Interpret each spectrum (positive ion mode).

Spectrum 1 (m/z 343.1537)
low (up to 10%):
106.0367; 149.0581 [C9H9O2+ loss of C11H14O3]; 215.0207; 164.0762
mid (10 to 30%):
179.0686 [C10H11O3+ loss of C10H12O2]; 135.0441 [C8H7O2+]; 156.0802
top (over 70%):
105.0331 [C7H5O+]; 163.0751 [C10H11O2+ loss of C10H12O3]
ID: Tentatively Di(propylene glycol) dibenzoate, CC(COCC(C)OC(=O)c1ccccc1)OC(=O)c1ccccc1 (C20H22O5, [M+H]+). tR 299 s.
Chance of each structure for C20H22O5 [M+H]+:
Di(propylene glycol) dibenzoate, CC(COCC(C)OC(=O)c1ccccc1)OC(=O)c1ccccc1 58%
2-(2-benzoyloxypropoxy)propyl benzoate, CC(COC(=O)c1ccccc1)OCC(C)OC(=O)c1ccccc1 11%
3-(3-benzoyloxypropoxy)propyl benzoate, O=C(OCCCOCCCOC(=O)c1ccccc1)c1ccccc1 10%
2-(1-benzoyloxypropan-2-yloxy)propyl benzoate, CC(COC(=O)c1ccccc1)OC(C)COC(=O)c1ccccc1 9%
other 12%

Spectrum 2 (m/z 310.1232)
low (up to 10%):
167.9583; 184.9667
mid (10 to 30%):
116.0151 [C4H6NOS+ loss of C8H19O3P]; 118.0312 [C4H8NOS+ loss of C8H17O3P]; 100.0204 [C4H6NS+]; 71.0130
top (over 70%):
166.9553 [C3H4O4PS+ loss of C9H21N]
ID: Ion formula probably C12H25NO4PS+. tR 301 s.
Chance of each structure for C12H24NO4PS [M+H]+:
CCCCOP(=O)(OCCCC)SC=CC(=O)NC (in silico) 13%
other 87%

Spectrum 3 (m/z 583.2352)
low (up to 10%):
159.1162 [C12H15+]; 117.0687; 283.1285 [C16H20NaO3+]; 464.2007; 525.2193; 267.1550; 261.1487 [C16H21O3+]; 202.1316; 337.1083; 95.0500 [C6H7O+]
mid (10 to 30%):
403.1745 [C20H28NaO7+ loss of C6H12O6]; 201.1265; 524.2195; 143.0856 [C11H11+]; 343.1528 [C18H24NaO5+]
high (30 to 70%):
523.2141 [C24H36NaO11+ loss of C2H4O2]; 463.1958
top (over 70%):
583.2352 [C26H40NaO13+ (precursor)]
ID: Ion formula probably C26H40NaO13+. tR 303 s.

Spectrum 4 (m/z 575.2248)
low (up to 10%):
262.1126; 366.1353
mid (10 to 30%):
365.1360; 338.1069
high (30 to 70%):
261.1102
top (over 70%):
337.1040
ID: Ion formula probably C31H36NaO9+. tR 306 s.

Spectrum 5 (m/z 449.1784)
low (up to 10%):
150.0631; 215.0248; 229.0680
mid (10 to 30%):
149.0231 [C8H5O3+]; 105.0331 [C7H5O+]
high (30 to 70%):
449.1772 [C21H30NaO9+ (precursor)]
top (over 70%):
149.0597 [C9H9O2+]
ID: Ion formula probably C21H30NaO9+. This scan alone may not settle the call. tR 307 s.

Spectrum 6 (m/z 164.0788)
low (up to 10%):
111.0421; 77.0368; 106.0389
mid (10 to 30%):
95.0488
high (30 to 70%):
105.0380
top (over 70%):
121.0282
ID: The ion is C10H11O2+. The selected precursor is its M+1 isotope peak. tR 308 s.

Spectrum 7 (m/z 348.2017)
low (up to 10%):
114.0618; 215.0231
mid (10 to 30%):
105.0338 [C7H5O+]
high (30 to 70%):
165.0539 [C9H9O3+ loss of C7H21NO4]; 121.0280 [C7H5O2+]; 149.0597 [C9H9O2+ loss of C7H21NO5]
top (over 70%):
113.0593 [C6H9O2+ (piece *CCOC(=O)C(=C)C)]
ID: Likely Tetraethylene glycol dimethacrylate, C=C(C)C(=O)OCCOCCOCCOCCOC(=O)C(=C)C (C16H26O7, [M+NH4]+). tR 310 s.
Chance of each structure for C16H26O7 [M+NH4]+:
Tetraethylene glycol dimethacrylate, C=C(C)C(=O)OCCOCCOCCOCCOC(=O)C(=C)C 76%
other 24%

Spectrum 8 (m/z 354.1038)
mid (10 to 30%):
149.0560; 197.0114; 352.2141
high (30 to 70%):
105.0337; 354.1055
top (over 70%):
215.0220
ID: No formula scored well. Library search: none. tR 312 s.

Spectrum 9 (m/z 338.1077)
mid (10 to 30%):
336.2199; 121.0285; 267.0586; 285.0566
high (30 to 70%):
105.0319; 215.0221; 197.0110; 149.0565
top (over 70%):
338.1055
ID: Ion formula probably C18H18NaO5+. The selected precursor is its M+1 isotope peak. tR 314 s.

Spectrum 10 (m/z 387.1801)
low (up to 10%):
105.0320 [C7H5O+]; 93.0698 [C7H9+]; 106.0740; 79.0532 [C6H7+]; 149.0596 [C9H9O2+]; 282.0839; 85.0277 [C4H5O2+]; 267.0576; 178.9988
mid (10 to 30%):
121.0651 [C8H9O+]; 215.0234; 197.0113
top (over 70%):
105.0698 [C8H9+]
ID: Likely formula C22H26O6 ([M+H]+, ion C22H27O6+). tR 317 s.
Chance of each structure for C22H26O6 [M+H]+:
Cc1ccc(C2OC3COC(c4ccc(C)cc4)OC3C(C(O)CO)O2)cc1 48%
Cc1ccccc1C1OC2COC(c3ccccc3C)OC2C(C(O)CO)O1 4%
Cc1ccc(COC2OC3COC(c4ccc(C)cc4)OC3C(O)C2O)cc1 4%
Cc1ccc(C2OCC(C(O)C(O)C3COC(c4ccc(C)cc4)O3)O2)cc1 4%
Cc1ccc(C2OCC(C3OC(c4ccc(C)cc4)OC3C(O)CO)O2)cc1 3%
other 37%

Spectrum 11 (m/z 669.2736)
low (up to 10%):
353.0986; 429.1878 [C22H30NaO7+]; 461.1020; 611.2606; 309.1481; 369.1679 [C20H26NaO5+]; 338.1064; 409.1620 [C15H30NaO11+]; 287.1655 [C18H23O3+]
mid (10 to 30%):
549.2280; 227.1434 [C16H19O+]; 610.2535; 550.2319; 489.2103 [C24H34NaO9+ loss of C6H12O6]; 169.1018 [C13H13+]; 337.1055
high (30 to 70%):
609.2510
top (over 70%):
669.2720 [C30H46NaO15+ (precursor)]
ID: Ion formula probably C30H46NaO15+. tR 319 s.

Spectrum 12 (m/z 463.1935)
low (up to 10%):
243.0828; 348.1117; 233.0769 [C11H14NaO4+]; 244.0915; 105.0315; 461.2822; 285.0661; 461.2185; 107.0854 [C8H11+]; 149.0612
mid (10 to 30%):
347.1109 [C16H20NaO7+ loss of C6H12O2]
top (over 70%):
463.1933 [C22H32NaO9+ (precursor)]
ID: Ion formula probably C22H32NaO9+. tR 323 s.

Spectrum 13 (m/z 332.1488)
low (up to 10%):
237.0656; 150.0629; 201.0433
mid (10 to 30%):
105.0334 [C7H5O+]; 219.0544
top (over 70%):
149.0597 [C9H9O2+ loss of C9H13NO3]
ID: Tentatively Diethylene glycol dibenzoate, O=C(OCCOCCOC(=O)c1ccccc1)c1ccccc1 or a related isomer (C18H18O5, [M+NH4]+). tR 324 s.
Chance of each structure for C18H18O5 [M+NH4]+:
Diethylene glycol dibenzoate, O=C(OCCOCCOC(=O)c1ccccc1)c1ccccc1 34%
other 66%

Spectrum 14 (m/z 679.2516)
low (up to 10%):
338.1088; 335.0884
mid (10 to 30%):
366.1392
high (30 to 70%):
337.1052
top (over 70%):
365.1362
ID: Tentative formulas, best first: C40H39O10+ (score 0.14, explains 94%). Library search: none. tR 329 s.

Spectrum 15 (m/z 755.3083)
low (up to 10%):
575.2478; 636.2681; 313.1785; 409.1630; 515.2286; 254.1606; 576.2492; 697.2926; 195.1179 [C15H15+]; 169.1003 [C13H13+]; 455.2018 [C24H32NaO7+]; 395.1819; 410.1610
mid (10 to 30%):
635.2684; 696.2919; 253.1583
high (30 to 70%):
695.2891
top (over 70%):
755.3090 [C34H52NaO17+ (precursor)]
ID: Ion formula probably C34H52NaO17+. tR 331 s.

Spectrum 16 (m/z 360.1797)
low (up to 10%):
149.0578 [C9H9O2+]; 197.0107; 106.0361; 164.0788; 135.0818 [C9H11O+]
mid (10 to 30%):
215.0231
top (over 70%):
163.0751 [C10H11O2+ loss of C10H15NO3]; 105.0332 [C7H5O+]
ID: Tentatively Di(propylene glycol) dibenzoate, CC(COCC(C)OC(=O)c1ccccc1)OC(=O)c1ccccc1 (C20H22O5, [M+NH4]+). tR 332 s.
Chance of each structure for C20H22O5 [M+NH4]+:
Di(propylene glycol) dibenzoate, CC(COCC(C)OC(=O)c1ccccc1)OC(=O)c1ccccc1 62%
2-(2-benzoyloxypropoxy)propyl benzoate, CC(COC(=O)c1ccccc1)OCC(C)OC(=O)c1ccccc1 14%
2-(1-benzoyloxypropan-2-yloxy)propyl benzoate, CC(COC(=O)c1ccccc1)OC(C)COC(=O)c1ccccc1 6%
3-(3-benzoyloxypropoxy)propyl benzoate, O=C(OCCCOCCCOC(=O)c1ccccc1)c1ccccc1 4%
other 14%

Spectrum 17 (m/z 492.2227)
low (up to 10%):
129.0530 [C6H9O3+]; 193.0863 [C11H13O3+]; 150.0636; 149.0246 [C8H5O3+]; 277.0695 [C14H13O6+]; 267.0534
mid (10 to 30%):
105.0328 [C7H5O+]; 163.0752 [C10H11O2+]
high (30 to 70%):
233.0772; 381.0935
top (over 70%):
149.0590 [C9H9O2+]
ID: Likely formula C25H30O9 ([M+NH4]+, ion C25H34NO9+). This ion alone may not settle the call. tR 342 s.

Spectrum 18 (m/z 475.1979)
low (up to 10%):
150.0621; 161.0363; 257.0992 [C12H17O6+]; 215.0233; 299.1038; 265.1417 [C15H21O4+]; 223.0936 [C12H15O4+]; 261.1145; 197.0099; 193.0844 [C11H13O3+]; 262.1154
mid (10 to 30%):
355.1713 [C18H27O7+ loss of C7H4O2]; 149.0218 [C8H5O3+]; 415.1868; 361.1283 [C19H21O7+ loss of C6H10O2]
high (30 to 70%):
105.0329 [C7H5O+]
top (over 70%):
149.0595 [C9H9O2+]; 163.0755 [C10H11O2+]
ID: Likely formula C25H30O9 ([M+H]+, ion C25H31O9+). This ion alone may not settle the call. tR 343 s.

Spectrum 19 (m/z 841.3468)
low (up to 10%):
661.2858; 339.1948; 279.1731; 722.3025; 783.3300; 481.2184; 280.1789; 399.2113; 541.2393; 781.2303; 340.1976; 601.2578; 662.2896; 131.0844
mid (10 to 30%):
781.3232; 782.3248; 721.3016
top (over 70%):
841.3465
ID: Mass differences fit C2H4O2 to 781.3232, C6H12O6 to 661.2858. No formula scored well. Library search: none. tR 343 s.

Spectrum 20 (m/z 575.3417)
low (up to 10%):
97.1014 [C7H13+]; 228.1298; 388.2395
mid (10 to 30%):
365.1352; 369.2266 [C20H33O6+]; 125.0964 [C8H13O+]; 338.1094; 171.1026 [C9H15O3+]; 245.1377 [C12H21O5+]; 262.1131; 415.2318 [C21H35O8+ loss of C8H16O3]; 557.3337 [C29H49O10+ loss of H2O]; 539.3223 [C29H47O9+ loss of 2 H2O]
high (30 to 70%):
261.1097 [C15H17O4+]; 189.1119 [C9H17O4+]; 227.1275 [C12H19O4+]; 387.2370 [C20H35O7+ loss of C9H16O4]
top (over 70%):
337.1049
ID: Ion formula probably C29H51O11+. tR 344 s.

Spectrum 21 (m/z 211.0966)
low (up to 10%):
150.0644
mid (10 to 30%):
95.0486 [C6H7O+ loss of C5H8O3]
high (30 to 70%):
149.0594 [C9H9O2+ (piece *CCOC(=O)c1ccccc1)]
top (over 70%):
105.0335 [C7H5O+ benzoyl]
ID: Likely 2-(2-Hydroxyethoxy)ethyl benzoate, O=C(OCCOCCO)c1ccccc1 (C11H14O4, [M+H]+). This scan alone may not settle the call. tR 348 s.
Chance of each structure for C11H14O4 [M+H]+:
2-(2-Hydroxyethoxy)ethyl benzoate, O=C(OCCOCCO)c1ccccc1 71%
other 29%

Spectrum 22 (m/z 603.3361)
low (up to 10%):
97.1000 [C7H13+]; 245.1390 [C12H21O5+]; 568.3193
mid (10 to 30%):
171.1016 [C9H15O3+]; 585.3257 [C30H49O11+ loss of H2O]; 153.0905 [C9H13O2+]; 416.2366; 398.2232; 567.3148 [C30H47O10+ loss of 2 H2O]; 228.1319; 379.2125 [C21H31O6+]; 261.1106 [C15H17O4+]
high (30 to 70%):
415.2320 [C21H35O8+ loss of C9H16O4]; 397.2228 [C21H33O7+]; 189.1126 [C9H17O4+]; 125.0965 [C8H13O+]; 365.1368
top (over 70%):
227.1282 [C12H19O4+]
ID: Ion formula probably C30H51O12+. tR 349 s.

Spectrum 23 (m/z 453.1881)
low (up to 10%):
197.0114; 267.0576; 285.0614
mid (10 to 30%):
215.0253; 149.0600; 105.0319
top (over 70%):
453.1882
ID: Ion formula probably C24H30NaO7+. This ion alone may not settle the call. tR 353 s.

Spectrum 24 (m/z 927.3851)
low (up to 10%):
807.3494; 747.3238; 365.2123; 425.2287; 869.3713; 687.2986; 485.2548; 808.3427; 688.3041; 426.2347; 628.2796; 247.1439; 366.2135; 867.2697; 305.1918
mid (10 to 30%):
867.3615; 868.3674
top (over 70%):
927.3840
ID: Mass differences fit C2H4O2 to 867.3615, C6H12O6 to 747.3238. No formula scored well. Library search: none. tR 355 s.

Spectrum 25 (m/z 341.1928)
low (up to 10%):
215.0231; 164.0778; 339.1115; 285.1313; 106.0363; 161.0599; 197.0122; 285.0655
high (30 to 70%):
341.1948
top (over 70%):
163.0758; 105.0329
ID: Tentative formulas, best first: C13H29N2O8+ (score 0.09, explains 76%). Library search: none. tR 356 s.

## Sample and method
Source: Homo sapiens
MS platform: maXis
Study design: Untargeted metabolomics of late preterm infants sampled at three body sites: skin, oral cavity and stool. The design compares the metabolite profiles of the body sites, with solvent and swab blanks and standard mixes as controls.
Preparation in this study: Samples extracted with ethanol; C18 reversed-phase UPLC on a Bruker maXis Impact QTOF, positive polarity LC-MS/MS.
Material: oral cavity swab
Method: C18 RP-UPLC maXis Impact positive mode
Clinical group: healthy late preterm infant
Tags: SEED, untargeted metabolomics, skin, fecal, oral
